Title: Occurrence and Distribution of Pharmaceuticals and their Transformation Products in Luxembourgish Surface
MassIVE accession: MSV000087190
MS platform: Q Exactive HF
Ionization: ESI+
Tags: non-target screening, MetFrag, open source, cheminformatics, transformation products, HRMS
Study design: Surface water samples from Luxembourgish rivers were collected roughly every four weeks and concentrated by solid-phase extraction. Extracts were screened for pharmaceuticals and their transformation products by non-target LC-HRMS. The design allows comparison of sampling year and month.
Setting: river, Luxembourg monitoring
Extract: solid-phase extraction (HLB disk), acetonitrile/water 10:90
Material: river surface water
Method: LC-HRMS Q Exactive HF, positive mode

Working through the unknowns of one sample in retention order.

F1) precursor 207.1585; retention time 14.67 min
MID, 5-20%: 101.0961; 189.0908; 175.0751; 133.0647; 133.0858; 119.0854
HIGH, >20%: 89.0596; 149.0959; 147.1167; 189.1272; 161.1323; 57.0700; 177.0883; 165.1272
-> [M+H]+ of C10H22O4; probably Triethylene glycol monobutyl ether, CCCCOCCOCCOCCO or a near isomer.

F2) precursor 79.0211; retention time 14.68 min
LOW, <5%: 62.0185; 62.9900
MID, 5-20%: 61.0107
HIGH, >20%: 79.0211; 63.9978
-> Dimethyl sulfoxide, C[S+](C)[O-]; C2H6OS, [M+H]+. No standard was run.
Peaks:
  61.0107 = C2H5S+ loss of H2O
  79.0211 = C2H7OS+ (precursor)
Candidates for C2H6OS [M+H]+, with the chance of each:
  Dimethyl sulfoxide, C[S+](C)[O-]: 90%
  other: 10%

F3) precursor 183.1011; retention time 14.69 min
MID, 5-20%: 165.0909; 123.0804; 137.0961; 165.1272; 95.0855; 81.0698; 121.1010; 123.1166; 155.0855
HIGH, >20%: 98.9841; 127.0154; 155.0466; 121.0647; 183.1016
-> Ion C10H15O3+, likely [M+H]+ of C10H14O3; structure open.

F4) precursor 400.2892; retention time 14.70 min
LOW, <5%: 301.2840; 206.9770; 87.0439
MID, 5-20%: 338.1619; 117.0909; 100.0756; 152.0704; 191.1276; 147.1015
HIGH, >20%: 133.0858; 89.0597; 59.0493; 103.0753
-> Ion C18H42NO8+, likely [M+NH4]+ of C18H38O8; structure open.
Peaks:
  59.0493 = C3H7O+
  89.0597 = C4H9O2+
  103.0753 = C5H11O2+
  117.0909 = C6H13O2+
  133.0858 = C6H13O3+
  147.1015 = C7H15O3+
  152.0704 = C8H10NO2+
  191.1276 = C9H19O4+
Candidates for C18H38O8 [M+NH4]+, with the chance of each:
  CC(CO)OCC(C)OCC(C)OCC(C)OCCOCCOCCO (in silico): 6%
  CCCCOCCOCCOCCOCCOCCOCCOCCO: 4%
  CC(O)COC(C)COC(C)COC(C)COCCOCCOCCO (in silico): 3%
  other: 87%

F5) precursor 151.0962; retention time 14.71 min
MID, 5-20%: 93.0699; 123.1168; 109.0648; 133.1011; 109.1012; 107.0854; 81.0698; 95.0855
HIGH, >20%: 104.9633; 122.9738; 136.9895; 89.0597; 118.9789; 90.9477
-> Ion C6H15O4+, likely [M+H]+ of C6H14O4; structure open. Much of the strong signal is not assigned to this ion.

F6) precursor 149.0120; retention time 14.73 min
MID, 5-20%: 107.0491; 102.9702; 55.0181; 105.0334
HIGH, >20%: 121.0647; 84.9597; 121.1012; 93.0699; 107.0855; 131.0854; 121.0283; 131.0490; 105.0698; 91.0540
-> Mass differences fit C2H6O to 102.9702. Fragments with one fitting formula: 55.0181 C3H3O+.

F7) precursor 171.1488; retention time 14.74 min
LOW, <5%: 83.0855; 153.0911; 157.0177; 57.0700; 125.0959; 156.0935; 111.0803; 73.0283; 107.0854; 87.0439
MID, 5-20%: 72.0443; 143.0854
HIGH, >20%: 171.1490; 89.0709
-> Tentatively 3-Cyclohexyl-1,1-dimethylurea, CN(C)C(=O)NC1CCCCC1 (C9H18N2O, [M+H]+).
Peaks:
  57.0700 = C4H9+
  72.0443 = C3H6NO+ loss of C6H13N
  83.0855 = C6H11+ loss of C3H8N2O
  89.0709 = C3H9N2O+ loss of C6H10
  107.0854 = C8H11+ loss of CH8N2O
  111.0803 = C7H11O+ loss of C2H8N2
  125.0959 = C8H13O+ loss of CH6N2
  171.1490 = C9H19N2O+ (precursor)
Candidates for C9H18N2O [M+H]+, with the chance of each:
  3-Cyclohexyl-1,1-dimethylurea, CN(C)C(=O)NC1CCCCC1: 63%
  other: 37%

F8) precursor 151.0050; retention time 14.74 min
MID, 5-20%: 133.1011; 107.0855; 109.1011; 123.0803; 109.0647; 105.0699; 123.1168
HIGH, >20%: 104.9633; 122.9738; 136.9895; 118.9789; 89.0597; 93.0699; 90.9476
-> Reads as inorganic or metal-containing ion.

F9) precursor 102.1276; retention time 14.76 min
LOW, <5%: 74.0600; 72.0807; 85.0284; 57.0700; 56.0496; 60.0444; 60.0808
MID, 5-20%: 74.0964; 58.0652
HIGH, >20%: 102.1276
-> Likely Triethylamine, CCN(CC)CC (C6H15N, [M+H]+). Likely class: Organonitrogen compounds.
Peaks:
  57.0700 = C4H9+ loss of C2H7N
  58.0652 = C3H8N+ loss of C3H8
  60.0808 = C3H10N+ loss of C3H6
  72.0807 = C4H10N+ loss of C2H6
  74.0964 = C4H12N+ loss of C2H4
  102.1276 = C6H16N+ (precursor)
Candidates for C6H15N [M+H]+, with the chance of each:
  Triethylamine, CCN(CC)CC: 75%
  other: 25%

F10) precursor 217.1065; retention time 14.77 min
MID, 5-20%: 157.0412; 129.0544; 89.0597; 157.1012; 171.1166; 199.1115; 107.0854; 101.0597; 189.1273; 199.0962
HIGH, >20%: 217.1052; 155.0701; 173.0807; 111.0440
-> Ranked ion formulas (unconfirmed): C10H17O5+ 0.88. Top candidate: [M+H]+ of C10H16O5. Under C10H17O5+: assigned ions: 199.0962 C10H15O4+, 173.0807 C8H13O4+, 155.0701 C8H11O3+, 129.0544 C6H9O3+, 111.0440 C6H7O2+, 107.0854 C8H11+, 101.0597 C5H9O2+, 89.0597 C4H9O2+.

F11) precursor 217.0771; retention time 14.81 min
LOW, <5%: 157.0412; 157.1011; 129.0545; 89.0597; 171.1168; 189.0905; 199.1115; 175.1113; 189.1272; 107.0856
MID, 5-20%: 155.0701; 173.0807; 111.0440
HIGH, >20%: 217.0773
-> Ion formula probably C13H14OP+. A better scan would help confirm this.

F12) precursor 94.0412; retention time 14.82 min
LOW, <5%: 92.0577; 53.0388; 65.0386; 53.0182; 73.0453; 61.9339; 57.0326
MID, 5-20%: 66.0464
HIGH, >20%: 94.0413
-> Mass differences fit CO to 66.0464. Fragments with one fitting formula: 65.0386 C5H5+, 53.0388 C4H5+.

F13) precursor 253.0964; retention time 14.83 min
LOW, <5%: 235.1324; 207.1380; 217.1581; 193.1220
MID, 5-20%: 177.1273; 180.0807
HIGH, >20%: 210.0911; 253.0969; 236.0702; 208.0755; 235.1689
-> Tentatively 2-Hydroxycarbamazepine, NC(=O)N1c2ccccc2C=Cc2cc(O)ccc21 or a related isomer (C15H12N2O2, [M+H]+). Likely class: Benzazepines.
Peaks:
  180.0807 = C13H10N+ loss of C2H3NO2
  208.0755 = C14H10NO+ loss of CH3NO
  210.0911 = C14H12NO+ loss of HNCO
  236.0702 = C15H10NO2+ loss of NH3
  253.0969 = C15H13N2O2+ (precursor)
Candidates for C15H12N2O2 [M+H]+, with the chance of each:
  Oxcarbazepine, NC(=O)N1c2ccccc2CC(=O)c2ccccc21: 30%
  NC(=O)N1C2=CC3OC3C=C2C=Cc2ccccc21: 11%
  Carbamazepine-10,11-epoxide, NC(=O)N1c2ccccc2C2OC2c2ccccc21: 10%
  2-Hydroxycarbamazepine, NC(=O)N1c2ccccc2C=Cc2cc(O)ccc21: 7%
  3-Hydroxycarbamazepine, NC(=O)N1c2ccccc2C=Cc2ccc(O)cc21: 6%
  other: 36%

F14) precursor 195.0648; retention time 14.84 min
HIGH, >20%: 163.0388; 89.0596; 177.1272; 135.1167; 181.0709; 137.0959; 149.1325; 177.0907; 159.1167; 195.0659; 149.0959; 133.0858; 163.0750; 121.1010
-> Ion C10H11O4+, likely [M+H]+ of C10H10O4; structure open.

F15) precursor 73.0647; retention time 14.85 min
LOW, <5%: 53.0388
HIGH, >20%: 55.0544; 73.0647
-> Ion C4H9O+, likely [M+H]+ of C4H8O; structure open. Likely class: Organooxygen compounds.
Peaks:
  55.0544 = C4H7+ loss of H2O
  73.0647 = C4H9O+ (precursor)
Candidates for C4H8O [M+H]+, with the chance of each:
  Butanone, CCC(C)=O: 47%
  2-methylpropanal, CC(C)C=O: 11%
  other: 42%

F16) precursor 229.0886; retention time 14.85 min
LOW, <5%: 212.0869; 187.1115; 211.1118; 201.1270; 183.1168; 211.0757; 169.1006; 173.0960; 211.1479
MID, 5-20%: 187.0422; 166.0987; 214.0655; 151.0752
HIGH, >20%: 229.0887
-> Ion formula probably C11H17O3S+.
Peaks:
  151.0752 = C9H11O2+ loss of C2H6OS
  166.0987 = C10H14O2+•
  187.0422 = C8H11O3S+ loss of C3H6
  214.0655 = C10H14O3S+•
  229.0887 = C11H17O3S+ (precursor)

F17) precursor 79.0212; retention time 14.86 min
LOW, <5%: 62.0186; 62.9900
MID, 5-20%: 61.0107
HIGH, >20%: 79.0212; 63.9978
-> Dimethyl sulfoxide, C[S+](C)[O-]; C2H6OS, [M+H]+. No standard was run.
Peaks:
  61.0107 = C2H5S+ loss of H2O
  79.0212 = C2H7OS+ (precursor)
Candidates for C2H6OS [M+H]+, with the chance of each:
  Dimethyl sulfoxide, C[S+](C)[O-]: 90%
  other: 10%

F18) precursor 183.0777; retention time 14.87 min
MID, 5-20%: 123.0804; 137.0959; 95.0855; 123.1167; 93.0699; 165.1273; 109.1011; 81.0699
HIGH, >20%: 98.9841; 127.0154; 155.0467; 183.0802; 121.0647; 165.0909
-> [M+H]+ of C6H15O4P; probably Triethyl phosphate, CCOP(=O)(OCC)OCC or a near isomer.
Peaks:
  81.0699 = C6H9+
  98.9841 = H4O4P+ loss of C6H12
  127.0154 = C2H8O4P+ loss of C4H8
  155.0467 = C4H12O4P+ loss of C2H4
Candidates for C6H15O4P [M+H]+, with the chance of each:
  Triethyl phosphate, CCOP(=O)(OCC)OCC: 49%
  other: 51%

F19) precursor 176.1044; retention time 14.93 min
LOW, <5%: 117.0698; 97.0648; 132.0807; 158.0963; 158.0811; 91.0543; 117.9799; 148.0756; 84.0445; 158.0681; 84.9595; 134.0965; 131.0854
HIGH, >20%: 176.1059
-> Ion formula probably C9H15NNaO+. Another ion of the same compound would help confirm this.

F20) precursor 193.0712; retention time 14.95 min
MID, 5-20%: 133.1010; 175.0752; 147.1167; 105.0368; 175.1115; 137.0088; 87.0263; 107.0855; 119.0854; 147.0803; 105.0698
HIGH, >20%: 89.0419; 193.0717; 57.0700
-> Ion formula probably C7H13O6+. The call may need more than this one scan.

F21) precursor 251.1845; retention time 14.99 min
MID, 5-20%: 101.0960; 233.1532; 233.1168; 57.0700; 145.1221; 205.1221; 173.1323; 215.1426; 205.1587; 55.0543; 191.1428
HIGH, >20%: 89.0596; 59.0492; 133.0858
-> Tentatively Tetraethyleneglycol monobutyl ether, CCCCOCCOCCOCCOCCO or a related isomer (C12H26O5, [M+H]+). Likely class: Organooxygen compounds.
Peaks:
  55.0543 = C4H7+
  57.0700 = C4H9+
  59.0492 = C3H7O+
  89.0596 = C4H9O2+
  101.0960 = C6H13O+
  133.0858 = C6H13O3+
  145.1221 = C8H17O2+
Candidates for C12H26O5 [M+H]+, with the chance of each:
  Tetraethyleneglycol monobutyl ether, CCCCOCCOCCOCCOCCO: 34%
  other: 66%

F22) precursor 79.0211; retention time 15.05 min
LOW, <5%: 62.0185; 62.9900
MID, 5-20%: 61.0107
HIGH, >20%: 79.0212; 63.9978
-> Dimethyl sulfoxide, C[S+](C)[O-]; C2H6OS, [M+H]+. No standard was run.
Peaks:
  61.0107 = C2H5S+ loss of H2O
  79.0212 = C2H7OS+ (precursor)
Candidates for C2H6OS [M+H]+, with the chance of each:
  Dimethyl sulfoxide, C[S+](C)[O-]: 90%
  other: 10%

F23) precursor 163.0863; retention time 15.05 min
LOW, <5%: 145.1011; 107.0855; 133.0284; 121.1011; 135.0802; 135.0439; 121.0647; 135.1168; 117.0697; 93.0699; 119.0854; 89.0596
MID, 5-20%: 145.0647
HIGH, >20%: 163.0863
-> Ion C9H11N2O+, likely [M+H]+ of C9H10N2O; structure open.

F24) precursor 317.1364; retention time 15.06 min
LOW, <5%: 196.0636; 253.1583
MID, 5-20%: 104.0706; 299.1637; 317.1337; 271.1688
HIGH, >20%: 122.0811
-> Ion formula probably C16H22NaO5+. Another ion of the same compound would help confirm this. Much of the strong signal is not assigned to this ion.

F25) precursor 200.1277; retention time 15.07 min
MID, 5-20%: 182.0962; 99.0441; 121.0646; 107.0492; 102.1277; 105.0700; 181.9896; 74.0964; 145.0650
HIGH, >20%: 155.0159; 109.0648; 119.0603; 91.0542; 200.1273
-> Ion formula probably C10H18NO3+.

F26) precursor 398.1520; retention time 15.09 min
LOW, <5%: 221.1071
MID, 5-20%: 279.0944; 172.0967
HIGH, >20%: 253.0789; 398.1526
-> Likely O=C(O)COCCN1CCN(C2=Nc3ccccc3Sc3ccccc32)CC1 (C21H23N3O3S, [M+H]+). Likely class: Benzothiazepines.
Peaks:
  172.0967 = C8H14NO3+
  253.0789 = C15H13N2S+
  279.0944 = C17H15N2S+
  398.1526 = C21H24N3O3S+ (precursor)
Candidates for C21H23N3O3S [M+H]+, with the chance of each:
  O=C(O)COCCN1CCN(C2=Nc3ccccc3Sc3ccccc32)CC1: 75%
  other: 25%

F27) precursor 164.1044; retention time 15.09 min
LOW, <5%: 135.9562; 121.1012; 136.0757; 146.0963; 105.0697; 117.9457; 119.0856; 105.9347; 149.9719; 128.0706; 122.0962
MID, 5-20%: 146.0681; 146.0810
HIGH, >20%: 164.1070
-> Ion C10H14NO+, likely [M+H]+ of C10H13NO; structure open.

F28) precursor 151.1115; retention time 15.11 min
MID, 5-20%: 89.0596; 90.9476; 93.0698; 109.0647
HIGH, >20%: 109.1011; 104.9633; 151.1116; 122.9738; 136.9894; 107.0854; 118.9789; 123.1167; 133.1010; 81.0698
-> Ion formula probably C10H15O+.
Peaks:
  81.0698 = C6H9+ loss of C4H6O
  93.0698 = C7H9+ loss of C3H6O
  107.0854 = C8H11+ loss of C2H4O
  109.0647 = C7H9O+ loss of C3H6
  109.1011 = C8H13+ loss of C2H2O
  123.1167 = C9H15+ loss of CO
  133.1010 = C10H13+ loss of H2O
  151.1116 = C10H15O+ (precursor)

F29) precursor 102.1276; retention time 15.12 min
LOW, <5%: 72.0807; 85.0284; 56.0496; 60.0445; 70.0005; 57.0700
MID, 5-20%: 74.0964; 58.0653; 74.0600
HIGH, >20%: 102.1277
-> Likely Triethylamine, CCN(CC)CC (C6H15N, [M+H]+). Likely class: Organonitrogen compounds.
Peaks:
  57.0700 = C4H9+ loss of C2H7N
  58.0653 = C3H8N+ loss of C3H8
  72.0807 = C4H10N+ loss of C2H6
  74.0964 = C4H12N+ loss of C2H4
  102.1277 = C6H16N+ (precursor)
Candidates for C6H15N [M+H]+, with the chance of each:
  Triethylamine, CCN(CC)CC: 75%
  other: 25%
